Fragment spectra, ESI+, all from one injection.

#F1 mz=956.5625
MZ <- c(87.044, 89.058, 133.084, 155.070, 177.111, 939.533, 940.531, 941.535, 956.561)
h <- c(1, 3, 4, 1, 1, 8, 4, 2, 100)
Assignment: Precursor loses NH3 to 939.533. Small ions: 89.058 C4H9O2+, 87.044 C4H7O2+. Formula: undetermined. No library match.

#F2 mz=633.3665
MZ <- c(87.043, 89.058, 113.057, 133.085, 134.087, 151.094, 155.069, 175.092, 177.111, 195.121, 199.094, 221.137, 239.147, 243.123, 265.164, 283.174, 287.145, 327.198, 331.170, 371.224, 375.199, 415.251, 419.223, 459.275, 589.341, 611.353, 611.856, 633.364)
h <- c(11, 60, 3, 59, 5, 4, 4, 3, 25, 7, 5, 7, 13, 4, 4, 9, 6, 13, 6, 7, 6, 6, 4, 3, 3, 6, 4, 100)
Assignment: Small ions: 155.069 C8H11O3+, 89.058 C4H9O2+, 87.043 C4H7O2+. Formula: undetermined. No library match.

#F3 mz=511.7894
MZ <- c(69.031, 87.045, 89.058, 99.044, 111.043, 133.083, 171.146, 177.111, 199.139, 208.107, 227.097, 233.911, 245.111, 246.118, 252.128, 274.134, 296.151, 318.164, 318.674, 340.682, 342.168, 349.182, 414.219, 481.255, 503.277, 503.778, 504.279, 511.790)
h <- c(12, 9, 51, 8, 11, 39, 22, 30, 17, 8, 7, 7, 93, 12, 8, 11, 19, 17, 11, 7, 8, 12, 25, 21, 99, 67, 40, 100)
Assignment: Small ions: 89.058 C4H9O2+. Formula: undetermined. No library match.

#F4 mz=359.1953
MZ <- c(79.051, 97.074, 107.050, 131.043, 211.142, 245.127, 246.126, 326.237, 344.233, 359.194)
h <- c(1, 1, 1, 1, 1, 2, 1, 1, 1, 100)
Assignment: Ion formula probably C20H27N2O4+.
Peaks: 131.043 C4H7N2O3+; 211.142 C11H19N2O2+; 245.127 C14H17N2O2+; 246.126 C18H16N+; 359.194 C20H27N2O4+ precursor

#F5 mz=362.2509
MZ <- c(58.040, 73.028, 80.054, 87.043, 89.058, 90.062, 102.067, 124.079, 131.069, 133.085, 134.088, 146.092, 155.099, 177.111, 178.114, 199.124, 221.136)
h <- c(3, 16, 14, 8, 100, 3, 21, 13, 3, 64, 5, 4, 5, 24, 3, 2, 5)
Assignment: Small ions: 89.058 C4H9O2+, 87.043 C4H7O2+, 73.028 C3H5O2+. Tentative formulas, best first: C18H36NO6+ (score 0.17, explains 71%). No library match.

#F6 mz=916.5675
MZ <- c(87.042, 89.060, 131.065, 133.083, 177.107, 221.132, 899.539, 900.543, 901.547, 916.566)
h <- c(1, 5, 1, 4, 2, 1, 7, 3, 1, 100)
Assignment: Precursor loses NH3 to 899.539. Small ions: 89.060 C4H9O2+. Formula: undetermined. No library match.

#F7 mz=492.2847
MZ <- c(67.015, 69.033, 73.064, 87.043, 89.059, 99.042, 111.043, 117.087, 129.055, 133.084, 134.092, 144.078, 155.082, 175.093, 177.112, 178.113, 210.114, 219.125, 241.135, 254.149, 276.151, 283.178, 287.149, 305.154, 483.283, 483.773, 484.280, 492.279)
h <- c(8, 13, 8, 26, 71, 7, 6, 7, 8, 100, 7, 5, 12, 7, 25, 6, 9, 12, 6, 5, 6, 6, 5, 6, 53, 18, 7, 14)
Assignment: Small ions: 89.059 C4H9O2+, 87.043 C4H7O2+, 69.033 C4H5O+. Formula: undetermined. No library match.

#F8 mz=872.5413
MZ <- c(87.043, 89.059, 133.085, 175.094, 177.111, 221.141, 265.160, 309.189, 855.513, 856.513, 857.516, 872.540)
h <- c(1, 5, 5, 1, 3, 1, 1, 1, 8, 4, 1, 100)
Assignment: Precursor loses NH3 to 855.513. Small ions: 133.085 C6H13O3+, 89.059 C4H9O2+, 87.043 C4H7O2+. Formula: undetermined. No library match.

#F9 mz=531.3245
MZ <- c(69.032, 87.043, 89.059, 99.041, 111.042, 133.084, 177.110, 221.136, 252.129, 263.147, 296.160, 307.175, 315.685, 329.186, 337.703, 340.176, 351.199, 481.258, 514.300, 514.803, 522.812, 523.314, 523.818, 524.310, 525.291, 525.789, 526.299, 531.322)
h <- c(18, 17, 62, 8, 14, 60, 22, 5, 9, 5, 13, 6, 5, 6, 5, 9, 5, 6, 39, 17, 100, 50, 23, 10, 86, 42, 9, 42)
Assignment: Small ions: 89.059 C4H9O2+, 87.043 C4H7O2+. Formula: undetermined. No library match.

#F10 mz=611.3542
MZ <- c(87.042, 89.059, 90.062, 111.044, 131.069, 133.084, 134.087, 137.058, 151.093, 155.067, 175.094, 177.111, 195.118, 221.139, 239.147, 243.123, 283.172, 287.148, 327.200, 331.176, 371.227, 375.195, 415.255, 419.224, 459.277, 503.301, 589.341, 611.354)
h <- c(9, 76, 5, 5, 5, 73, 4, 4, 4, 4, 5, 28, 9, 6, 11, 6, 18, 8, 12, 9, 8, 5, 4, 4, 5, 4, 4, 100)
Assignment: Small ions: 131.069 C6H11O3+, 89.059 C4H9O2+, 87.042 C4H7O2+. Formula: undetermined. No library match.

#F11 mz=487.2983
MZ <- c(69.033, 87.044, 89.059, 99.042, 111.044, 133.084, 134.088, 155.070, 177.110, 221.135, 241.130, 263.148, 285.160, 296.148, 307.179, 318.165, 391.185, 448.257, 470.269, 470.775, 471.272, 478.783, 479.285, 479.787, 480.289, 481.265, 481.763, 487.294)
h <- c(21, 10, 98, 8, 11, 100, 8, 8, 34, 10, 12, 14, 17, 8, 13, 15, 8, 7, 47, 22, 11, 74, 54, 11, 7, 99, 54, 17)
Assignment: Precursor loses NH3 to 470.269. Small ions: 155.070 C8H11O3+, 89.059 C4H9O2+, 87.044 C4H7O2+. Formula: undetermined. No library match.

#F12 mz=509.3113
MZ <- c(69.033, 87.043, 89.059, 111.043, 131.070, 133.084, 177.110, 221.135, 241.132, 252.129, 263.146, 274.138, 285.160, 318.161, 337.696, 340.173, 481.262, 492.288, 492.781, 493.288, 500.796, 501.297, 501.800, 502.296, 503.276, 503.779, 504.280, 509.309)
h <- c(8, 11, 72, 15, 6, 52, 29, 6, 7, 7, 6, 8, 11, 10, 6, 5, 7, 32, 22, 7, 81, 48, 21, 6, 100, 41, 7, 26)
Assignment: Small ions: 131.070 C6H11O3+, 89.059 C4H9O2+, 87.043 C4H7O2+. Formula: undetermined. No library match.

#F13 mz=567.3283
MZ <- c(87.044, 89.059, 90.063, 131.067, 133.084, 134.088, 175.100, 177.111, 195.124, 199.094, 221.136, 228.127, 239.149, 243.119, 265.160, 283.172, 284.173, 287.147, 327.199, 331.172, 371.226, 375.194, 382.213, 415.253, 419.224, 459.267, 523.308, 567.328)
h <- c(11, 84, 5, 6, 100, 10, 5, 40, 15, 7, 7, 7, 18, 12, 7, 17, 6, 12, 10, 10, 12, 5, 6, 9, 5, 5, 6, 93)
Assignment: Small ions: 89.059 C4H9O2+, 87.044 C4H7O2+. Formula: undetermined. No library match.

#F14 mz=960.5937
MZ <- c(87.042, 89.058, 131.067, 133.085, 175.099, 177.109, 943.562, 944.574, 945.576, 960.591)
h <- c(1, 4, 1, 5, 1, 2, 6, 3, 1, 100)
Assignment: Precursor loses NH3 to 943.562. Small ions: 89.058 C4H9O2+. Formula: undetermined. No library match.

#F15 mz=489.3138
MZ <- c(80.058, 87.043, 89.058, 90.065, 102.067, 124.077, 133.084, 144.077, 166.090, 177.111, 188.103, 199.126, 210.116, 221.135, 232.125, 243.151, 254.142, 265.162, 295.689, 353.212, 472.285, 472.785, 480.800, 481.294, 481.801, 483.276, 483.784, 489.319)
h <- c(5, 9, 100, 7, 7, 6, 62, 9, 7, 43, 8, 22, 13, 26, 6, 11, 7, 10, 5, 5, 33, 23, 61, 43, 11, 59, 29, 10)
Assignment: Precursor loses NH3 to 472.285. Small ions: 89.058 C4H9O2+, 87.043 C4H7O2+. Formula: undetermined. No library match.

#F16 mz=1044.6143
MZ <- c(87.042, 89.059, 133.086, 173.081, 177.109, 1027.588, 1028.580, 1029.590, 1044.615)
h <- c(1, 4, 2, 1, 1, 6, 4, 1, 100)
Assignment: Small ions: 133.086 C6H13O3+, 89.059 C4H9O2+. Formula: undetermined. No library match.

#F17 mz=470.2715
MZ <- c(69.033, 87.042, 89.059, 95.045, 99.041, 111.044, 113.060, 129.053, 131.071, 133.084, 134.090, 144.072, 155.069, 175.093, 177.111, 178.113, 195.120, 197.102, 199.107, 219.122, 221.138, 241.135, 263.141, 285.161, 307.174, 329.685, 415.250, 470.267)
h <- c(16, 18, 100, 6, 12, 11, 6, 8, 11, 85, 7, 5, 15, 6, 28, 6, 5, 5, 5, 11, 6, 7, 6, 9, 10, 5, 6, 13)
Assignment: Small ions: 111.044 C6H7O2+, 89.059 C4H9O2+, 87.042 C4H7O2+. Formula: undetermined. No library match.

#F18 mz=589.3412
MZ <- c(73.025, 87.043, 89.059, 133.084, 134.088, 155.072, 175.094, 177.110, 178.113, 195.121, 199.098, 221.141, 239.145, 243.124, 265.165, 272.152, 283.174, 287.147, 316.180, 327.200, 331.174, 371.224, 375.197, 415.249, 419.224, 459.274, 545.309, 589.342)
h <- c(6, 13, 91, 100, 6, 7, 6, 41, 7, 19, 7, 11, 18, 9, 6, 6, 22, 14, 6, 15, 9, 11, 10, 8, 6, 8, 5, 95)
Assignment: Small ions: 89.059 C4H9O2+, 87.043 C4H7O2+. Formula: undetermined. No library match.

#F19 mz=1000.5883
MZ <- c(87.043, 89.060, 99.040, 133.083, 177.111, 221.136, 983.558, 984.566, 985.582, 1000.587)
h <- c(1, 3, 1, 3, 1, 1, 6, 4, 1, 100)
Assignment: Precursor loses NH3 to 983.558. Small ions: 87.043 C4H7O2+. Formula: undetermined. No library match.
